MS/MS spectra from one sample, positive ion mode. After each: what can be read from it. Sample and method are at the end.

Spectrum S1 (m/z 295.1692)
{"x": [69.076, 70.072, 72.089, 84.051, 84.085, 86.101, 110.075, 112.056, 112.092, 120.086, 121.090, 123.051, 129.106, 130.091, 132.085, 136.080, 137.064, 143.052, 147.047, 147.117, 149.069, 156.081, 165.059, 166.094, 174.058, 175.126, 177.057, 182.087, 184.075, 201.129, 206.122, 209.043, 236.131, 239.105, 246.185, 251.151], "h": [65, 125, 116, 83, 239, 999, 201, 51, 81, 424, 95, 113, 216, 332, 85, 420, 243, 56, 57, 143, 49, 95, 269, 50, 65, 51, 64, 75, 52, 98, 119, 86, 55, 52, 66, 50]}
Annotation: Ion formula C15H23N2O4+; adduct and structure open. This scan alone may not settle the call. Some main peaks are unassigned, so the spectrum may be mixed. Elutes at 143 s.

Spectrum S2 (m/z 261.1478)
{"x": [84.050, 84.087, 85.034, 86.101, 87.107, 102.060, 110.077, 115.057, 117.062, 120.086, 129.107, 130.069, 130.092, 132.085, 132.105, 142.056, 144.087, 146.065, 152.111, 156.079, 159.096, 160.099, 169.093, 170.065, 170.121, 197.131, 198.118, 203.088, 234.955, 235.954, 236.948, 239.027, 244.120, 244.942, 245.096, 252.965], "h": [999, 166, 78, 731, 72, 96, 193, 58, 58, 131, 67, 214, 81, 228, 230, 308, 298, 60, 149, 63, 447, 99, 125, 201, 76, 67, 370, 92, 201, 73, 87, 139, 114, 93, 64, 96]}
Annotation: Tentative composition C11H21N2O5+. The call may need more than this one scan. Some main peaks are unassigned, so the spectrum may be mixed. Elutes at 132 s.

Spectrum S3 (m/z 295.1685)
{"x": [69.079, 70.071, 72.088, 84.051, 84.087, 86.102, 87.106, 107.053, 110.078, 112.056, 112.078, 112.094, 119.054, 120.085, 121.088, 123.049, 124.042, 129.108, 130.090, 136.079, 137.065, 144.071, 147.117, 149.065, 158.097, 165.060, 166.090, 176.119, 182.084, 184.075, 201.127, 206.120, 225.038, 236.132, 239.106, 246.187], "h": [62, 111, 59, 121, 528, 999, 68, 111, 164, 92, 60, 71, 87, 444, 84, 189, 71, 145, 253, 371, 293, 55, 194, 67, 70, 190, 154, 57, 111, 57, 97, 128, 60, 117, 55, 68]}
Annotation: Ion formula C15H23N2O4+; adduct and structure open. This scan alone may not settle the call. Some main peaks are unassigned, so the spectrum may be mixed. Elutes at 142 s.

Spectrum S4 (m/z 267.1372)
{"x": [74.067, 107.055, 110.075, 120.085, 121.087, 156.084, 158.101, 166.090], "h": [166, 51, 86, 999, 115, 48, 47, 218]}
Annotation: Tentative composition C13H19N2O4+. This scan alone may not settle the call. Some main peaks are unassigned, so the spectrum may be mixed. Elutes at 106 s.

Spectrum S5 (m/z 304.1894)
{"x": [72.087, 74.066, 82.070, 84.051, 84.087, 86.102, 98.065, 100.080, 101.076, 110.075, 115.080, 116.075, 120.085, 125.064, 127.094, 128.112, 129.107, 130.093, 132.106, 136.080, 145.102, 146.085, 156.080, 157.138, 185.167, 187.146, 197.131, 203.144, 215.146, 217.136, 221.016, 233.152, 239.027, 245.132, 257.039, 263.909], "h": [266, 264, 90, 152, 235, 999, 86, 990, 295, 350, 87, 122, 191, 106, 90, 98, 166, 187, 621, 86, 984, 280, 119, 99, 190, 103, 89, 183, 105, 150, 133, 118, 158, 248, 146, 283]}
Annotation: Formula: undetermined. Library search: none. Elutes at 136 s.

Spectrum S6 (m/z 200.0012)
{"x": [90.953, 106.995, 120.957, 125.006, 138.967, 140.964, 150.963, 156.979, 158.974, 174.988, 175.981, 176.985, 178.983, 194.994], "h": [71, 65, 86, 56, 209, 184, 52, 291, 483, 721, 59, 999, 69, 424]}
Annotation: Reads as inorganic or metal-containing ion. Elutes at 124 s.

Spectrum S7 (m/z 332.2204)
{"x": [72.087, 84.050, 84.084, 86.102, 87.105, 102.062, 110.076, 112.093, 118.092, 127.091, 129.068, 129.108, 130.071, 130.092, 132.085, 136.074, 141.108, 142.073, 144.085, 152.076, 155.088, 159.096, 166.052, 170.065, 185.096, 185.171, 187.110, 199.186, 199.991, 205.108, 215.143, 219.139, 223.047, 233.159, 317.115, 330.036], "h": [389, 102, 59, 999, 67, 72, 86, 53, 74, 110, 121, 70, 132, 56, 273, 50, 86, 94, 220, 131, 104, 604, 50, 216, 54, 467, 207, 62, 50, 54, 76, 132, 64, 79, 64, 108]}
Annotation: Ion formula C15H30N3O5+; adduct and structure open. This scan alone may not settle the call. Some main peaks are unassigned, so the spectrum may be mixed. Elutes at 128 s.

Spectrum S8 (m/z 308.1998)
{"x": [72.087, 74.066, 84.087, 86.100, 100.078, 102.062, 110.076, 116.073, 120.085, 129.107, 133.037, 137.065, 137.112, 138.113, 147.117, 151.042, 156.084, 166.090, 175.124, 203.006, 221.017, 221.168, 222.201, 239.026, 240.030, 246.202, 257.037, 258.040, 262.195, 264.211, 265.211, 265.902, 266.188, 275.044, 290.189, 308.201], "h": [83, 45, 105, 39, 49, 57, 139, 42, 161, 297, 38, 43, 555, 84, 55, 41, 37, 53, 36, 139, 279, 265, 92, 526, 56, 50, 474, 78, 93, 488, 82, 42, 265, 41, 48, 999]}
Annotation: Tentative composition C16H26N3O3+. This scan alone may not settle the call. Some main peaks are unassigned, so the spectrum may be mixed. Elutes at 134 s.

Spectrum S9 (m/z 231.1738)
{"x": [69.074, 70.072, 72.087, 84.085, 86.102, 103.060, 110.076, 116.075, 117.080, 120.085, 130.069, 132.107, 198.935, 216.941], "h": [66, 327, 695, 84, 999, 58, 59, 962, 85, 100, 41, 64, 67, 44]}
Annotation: Tentative composition C11H23N2O3+. This scan alone may not settle the call. Some main peaks are unassigned, so the spectrum may be mixed. Elutes at 113 s.

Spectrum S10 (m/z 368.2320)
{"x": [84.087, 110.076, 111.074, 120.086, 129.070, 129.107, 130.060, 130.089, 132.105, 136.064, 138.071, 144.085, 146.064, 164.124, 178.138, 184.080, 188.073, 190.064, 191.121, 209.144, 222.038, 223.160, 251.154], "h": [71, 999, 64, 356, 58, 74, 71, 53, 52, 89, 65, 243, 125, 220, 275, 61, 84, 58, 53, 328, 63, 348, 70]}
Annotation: Likely formula C17H29N5O4 ([M+H]+, ion C17H30N5O4+). Some main peaks are unassigned, so the spectrum may be mixed. Elutes at 126 s.

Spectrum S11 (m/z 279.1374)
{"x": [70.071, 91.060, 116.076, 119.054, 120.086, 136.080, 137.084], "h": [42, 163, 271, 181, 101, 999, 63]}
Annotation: Tentative composition C14H19N2O4+. This scan alone may not settle the call. Some main peaks are unassigned, so the spectrum may be mixed. Elutes at 104 s.

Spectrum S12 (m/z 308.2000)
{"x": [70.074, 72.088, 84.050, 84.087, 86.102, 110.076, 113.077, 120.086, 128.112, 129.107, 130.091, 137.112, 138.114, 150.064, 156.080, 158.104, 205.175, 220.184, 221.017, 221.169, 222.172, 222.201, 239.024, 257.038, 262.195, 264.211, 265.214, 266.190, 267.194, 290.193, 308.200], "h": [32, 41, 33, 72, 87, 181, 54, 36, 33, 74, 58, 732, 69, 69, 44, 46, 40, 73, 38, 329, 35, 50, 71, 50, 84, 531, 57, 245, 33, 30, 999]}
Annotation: Tentative composition C16H26N3O3+. This scan alone may not settle the call. Elutes at 144 s.

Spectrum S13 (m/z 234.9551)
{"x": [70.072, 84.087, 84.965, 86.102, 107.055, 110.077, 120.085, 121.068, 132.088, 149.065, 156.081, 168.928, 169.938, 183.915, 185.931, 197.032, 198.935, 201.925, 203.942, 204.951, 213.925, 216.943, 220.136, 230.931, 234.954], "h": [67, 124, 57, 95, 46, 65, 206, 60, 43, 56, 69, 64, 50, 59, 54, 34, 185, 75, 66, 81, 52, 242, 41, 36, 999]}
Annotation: Reads as inorganic or metal-containing ion. Elutes at 120 s.

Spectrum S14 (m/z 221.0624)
{"x": [80.054, 84.086, 103.060, 107.066, 108.073, 110.075, 120.085, 159.085, 170.076, 174.991, 185.087, 186.093, 187.095, 221.061], "h": [53, 54, 59, 237, 672, 67, 674, 61, 72, 43, 767, 999, 83, 196], "assignment": ["", "", "", "", "", "", "", "", "C9H13ClN+ (loss of H2ClN)", "", "C9H14ClN2+ (loss of HCl)", "", "", "C9H15Cl2N2+ precursor"]}
Annotation: Tentative composition C9H15Cl2N2+. This scan alone may not settle the call. Elutes at 112 s.

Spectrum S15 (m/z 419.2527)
{"x": [72.086, 84.083, 86.103, 101.076, 110.076, 120.070, 120.086, 128.111, 129.106, 131.088, 136.078, 143.123, 148.065, 159.081, 166.094, 171.115, 171.158, 173.057, 173.100, 173.133, 174.137, 185.168, 187.076, 187.146, 201.127, 205.085, 217.083, 217.120, 219.137, 249.112, 365.867], "h": [152, 59, 213, 114, 72, 52, 48, 90, 139, 52, 49, 56, 68, 49, 49, 110, 53, 87, 61, 999, 132, 80, 53, 80, 430, 77, 51, 71, 202, 54, 75], "assignment": ["", "", "", "", "", "", "", "", "", "", "C8H10NO+", "", "", "C11H11O+", "", "C8H15N2O2+", "", "C6H9N2O4+", "", "C13H17+", "", "C10H21N2O+", "C12H11O2+", "C9H19N2O2+", "", "", "C8H13N2O5+", "C9H17N2O4+", "", "C9H17N2O6+ (loss of C9H18N2O)", ""]}
Annotation: Likely formula C18H34N4O7 ([M+H]+, ion C18H35N4O7+). This scan alone may not settle the call. Elutes at 114 s.

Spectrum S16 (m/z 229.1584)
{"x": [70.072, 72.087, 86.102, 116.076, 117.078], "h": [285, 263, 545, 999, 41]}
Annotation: Tentative composition C16H21O+. May be an in-source fragment. Some main peaks are unassigned, so the spectrum may be mixed. Elutes at 141 s.

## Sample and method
Species: Mus musculus
Instrument: impact
Preparation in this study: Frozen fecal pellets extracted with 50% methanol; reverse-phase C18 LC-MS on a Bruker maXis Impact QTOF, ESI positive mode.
Method: LC-MS C18 positive ESI, maXis Impact
Latitude and longitude as deposited: 32.84 N, 117.26 W
Health: healthy
Treatment: uninfected control
Infection phase: post
Time: day 17 post-infection
Extract: 50% methanol
Material: feces
Accession: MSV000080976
